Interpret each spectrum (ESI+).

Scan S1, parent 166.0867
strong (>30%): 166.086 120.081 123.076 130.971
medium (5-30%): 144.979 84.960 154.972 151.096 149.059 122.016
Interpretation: C9H12NO2+; most likely C9H11NO2 as [M+H]+. No structure assigned. Retention time: 50 s.

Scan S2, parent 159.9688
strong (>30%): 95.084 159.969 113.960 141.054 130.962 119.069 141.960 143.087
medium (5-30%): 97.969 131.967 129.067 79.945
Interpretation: Tentative composition C4H2NO4S+. A better scan would help confirm this. Much of the strong signal is not assigned to this ion. Retention time: 50 s.

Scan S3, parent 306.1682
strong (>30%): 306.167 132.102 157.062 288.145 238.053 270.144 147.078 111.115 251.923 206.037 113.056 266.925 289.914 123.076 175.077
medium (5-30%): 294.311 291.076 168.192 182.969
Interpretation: The ion is C12H24N3O6+. A better scan would help confirm this. Retention time: 52 s.

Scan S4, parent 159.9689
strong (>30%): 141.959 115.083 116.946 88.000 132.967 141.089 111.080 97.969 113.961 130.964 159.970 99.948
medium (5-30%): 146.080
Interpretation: Tentative composition C4H2NO4S+. A better scan would help confirm this. Much of the strong signal is not assigned to this ion. Retention time: 52 s.

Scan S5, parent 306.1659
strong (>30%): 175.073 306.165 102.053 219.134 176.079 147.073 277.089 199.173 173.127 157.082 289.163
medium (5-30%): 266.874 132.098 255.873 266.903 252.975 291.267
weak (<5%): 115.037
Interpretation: The ion is C12H24N3O6+. A better scan would help confirm this. Retention time: 60 s.

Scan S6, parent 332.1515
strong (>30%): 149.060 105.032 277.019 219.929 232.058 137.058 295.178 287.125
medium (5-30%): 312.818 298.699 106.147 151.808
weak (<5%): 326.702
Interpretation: The ion is C18H22NO5+. A better scan would help confirm this. Much of the strong signal is not assigned to this ion. Retention time: 63 s.

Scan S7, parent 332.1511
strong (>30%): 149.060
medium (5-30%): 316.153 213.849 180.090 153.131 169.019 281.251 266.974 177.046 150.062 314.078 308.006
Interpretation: Tentative composition C18H22NO5+. A better scan would help confirm this. Much of the strong signal is not assigned to this ion. Retention time: 65 s.

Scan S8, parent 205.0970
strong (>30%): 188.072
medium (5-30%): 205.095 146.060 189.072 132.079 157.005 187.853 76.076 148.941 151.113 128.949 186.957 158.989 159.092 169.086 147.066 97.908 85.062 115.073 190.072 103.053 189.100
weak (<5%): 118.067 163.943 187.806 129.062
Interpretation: C11H13N2O2+; most likely C11H12N2O2 as [M+H]+. No structure assigned. Confidence 0.90. Retention time: 66 s.
Candidates for C11H12N2O2 [M+H]+, with the chance of each: 0.24 Tryptophan, NC(Cc1c[nH]c2ccccc12)C(=O)O; 0.76 not listed
Annotated peaks: 205.095: C11H13N2O2+ precursor; 188.072: C11H10NO2+ (loss of NH3); 159.092: C10H11N2+ (loss of CH2O2); 146.060: C9H8NO+ (loss of C2H5NO); 103.053: C8H7+ (loss of C3H6N2O2)

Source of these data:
Species: Homo sapiens
Instrument: maXis
Sample: treatment: personal products resumed; method: C18 positive ESI, maXis Q-TOF; material: skin swab, Arm; time: week 8; clinical group: healthy
Title: BP-Microbiome Skin samples 12 volunteers
